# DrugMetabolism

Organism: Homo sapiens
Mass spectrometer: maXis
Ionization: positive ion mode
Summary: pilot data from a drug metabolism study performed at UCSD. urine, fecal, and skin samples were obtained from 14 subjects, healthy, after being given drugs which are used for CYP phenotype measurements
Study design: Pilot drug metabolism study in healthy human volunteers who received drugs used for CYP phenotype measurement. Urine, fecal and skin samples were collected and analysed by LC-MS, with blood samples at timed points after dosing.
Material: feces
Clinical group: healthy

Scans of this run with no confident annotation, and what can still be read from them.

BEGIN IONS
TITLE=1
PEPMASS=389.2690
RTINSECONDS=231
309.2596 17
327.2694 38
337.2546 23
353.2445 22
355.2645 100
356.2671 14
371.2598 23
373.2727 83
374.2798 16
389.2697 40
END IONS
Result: Mass differences fit 2 H2O to 353.2445. Ion formula C24H37O4+; adduct and structure open. This scan alone may not settle the call.

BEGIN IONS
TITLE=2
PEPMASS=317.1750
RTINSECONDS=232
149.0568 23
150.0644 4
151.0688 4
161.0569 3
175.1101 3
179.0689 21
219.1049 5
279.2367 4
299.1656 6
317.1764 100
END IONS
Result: No annotation.

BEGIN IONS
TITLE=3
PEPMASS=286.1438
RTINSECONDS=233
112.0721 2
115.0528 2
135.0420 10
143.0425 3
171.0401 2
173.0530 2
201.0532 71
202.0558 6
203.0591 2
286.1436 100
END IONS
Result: Ion formula C17H20NO3+; adduct and structure open. Likely class: Benzodioxoles. This scan alone may not settle the call.

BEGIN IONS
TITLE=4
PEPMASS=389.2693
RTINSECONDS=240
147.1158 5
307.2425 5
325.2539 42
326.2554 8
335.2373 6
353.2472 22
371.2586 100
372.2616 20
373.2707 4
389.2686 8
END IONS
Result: Mass differences fit H2O to 371.2586, 2 H2O to 353.2472, CH2O2 + H2O to 325.2539. [M+H]+ of C24H36O4; a weak lead is 3,12-Diketocholanic acid, CC(CCC(=O)O)C1CCC2C3CCC4CC(=O)CCC4(C)C3CC(=O)C12C or something close to it. Likely class: Steroids and steroid derivatives.
Ranked candidates for C24H36O4 [M+H]+: 3,12-Diketocholanic acid, CC(CCC(=O)O)C1CCC2C3CCC4CC(=O)CCC4(C)C3CC(=O)C12C: 0.32 | 7,12-Dioxo-5beta-cholan-24-oic acid, CC(CCC(=O)O)C1CCC2C3C(=O)CC4CCCCC4(C)C3CC(=O)C12C: 0.05 | none of these: 0.63

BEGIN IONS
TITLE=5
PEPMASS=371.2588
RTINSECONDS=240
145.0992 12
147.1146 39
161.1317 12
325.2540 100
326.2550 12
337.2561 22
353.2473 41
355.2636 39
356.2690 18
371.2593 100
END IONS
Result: Mass differences fit H2O to 353.2473. Ion formula C24H35O3+; adduct and structure open.

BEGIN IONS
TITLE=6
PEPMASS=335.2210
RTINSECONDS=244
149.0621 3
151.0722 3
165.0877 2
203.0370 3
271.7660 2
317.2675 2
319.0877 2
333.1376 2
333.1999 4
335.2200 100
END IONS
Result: Best ion formula, uncertain: C18H32NaO4+. This scan alone may not settle the call.

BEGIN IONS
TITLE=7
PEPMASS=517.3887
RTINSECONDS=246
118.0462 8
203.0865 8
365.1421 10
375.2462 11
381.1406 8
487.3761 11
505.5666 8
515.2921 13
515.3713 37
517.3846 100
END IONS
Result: Mass differences fit CH2O to 487.3761.

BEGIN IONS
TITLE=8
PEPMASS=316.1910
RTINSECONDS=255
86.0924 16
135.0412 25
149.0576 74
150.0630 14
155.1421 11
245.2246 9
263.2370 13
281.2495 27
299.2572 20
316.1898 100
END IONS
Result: C19H26NO3+; most likely C19H25NO3 as [M+H]+. No structure assigned. Much of the strong signal is not assigned to this ion.

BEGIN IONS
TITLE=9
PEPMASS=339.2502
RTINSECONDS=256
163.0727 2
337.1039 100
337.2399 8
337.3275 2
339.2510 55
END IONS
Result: Best ion formula, uncertain: C18H36NaO4+. Much of the strong signal is not assigned to this ion.

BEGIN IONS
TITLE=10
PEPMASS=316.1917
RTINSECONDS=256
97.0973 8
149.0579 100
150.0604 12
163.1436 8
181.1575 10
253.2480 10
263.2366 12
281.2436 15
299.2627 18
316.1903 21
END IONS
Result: Best ion formula, uncertain: C19H26NO3+. This scan alone may not settle the call.
Ranked candidates for C19H22O3 [M+NH4]+: 2-(4-tert-butylphenoxy)ethyl benzoate, CC(C)(C)c1ccc(OCCOC(=O)c2ccccc2)cc1: 0.26 | none of these: 0.74

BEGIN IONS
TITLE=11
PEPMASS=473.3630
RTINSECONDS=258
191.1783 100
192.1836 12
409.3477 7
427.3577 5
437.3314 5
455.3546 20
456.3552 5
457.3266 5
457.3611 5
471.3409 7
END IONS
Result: Best ion formula, uncertain: C30H49O4+. This scan alone may not settle the call.
Ranked candidates for C30H48O4 [M+H]+: Triptotriterpenic acid A, CC1(C(=O)O)CC(O)C2(C)CCC3(C)C(=CCC4C5(C)CCC(O)C(C)(C)C5CCC43C)C2C1: 0.12 | CC1(C(=O)O)CCC2(C)CCC3(C)C(=CC(O)C4C5(C)CCC(O)C(C)(C)C5CCC43C)C2C1: 0.08 | none of these: 0.80

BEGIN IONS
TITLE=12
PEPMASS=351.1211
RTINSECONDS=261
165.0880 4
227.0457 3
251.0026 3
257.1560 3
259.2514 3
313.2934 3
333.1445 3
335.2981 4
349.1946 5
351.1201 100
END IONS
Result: Ion formula C19H20NaO5+; adduct and structure open. This ion alone may not settle the call.

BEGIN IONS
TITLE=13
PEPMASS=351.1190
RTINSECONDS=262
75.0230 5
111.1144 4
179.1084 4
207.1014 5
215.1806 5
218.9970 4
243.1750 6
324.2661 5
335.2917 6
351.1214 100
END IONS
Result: Ion formula C19H20NaO5+; adduct and structure open. This ion alone may not settle the call.

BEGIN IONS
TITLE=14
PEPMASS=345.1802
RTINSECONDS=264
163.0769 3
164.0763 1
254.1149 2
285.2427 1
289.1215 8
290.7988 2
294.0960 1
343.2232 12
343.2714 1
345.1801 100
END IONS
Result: Mass differences fit C3H9NO2 to 254.1149. Best ion formula, uncertain: C19H25N2O4+. This scan alone may not settle the call.

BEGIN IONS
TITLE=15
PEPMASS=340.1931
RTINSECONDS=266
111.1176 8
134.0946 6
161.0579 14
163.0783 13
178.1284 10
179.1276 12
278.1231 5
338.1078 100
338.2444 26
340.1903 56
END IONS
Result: Best ion formula, uncertain: C21H26NO3+. This scan alone may not settle the call. Much of the strong signal is not assigned to this ion.
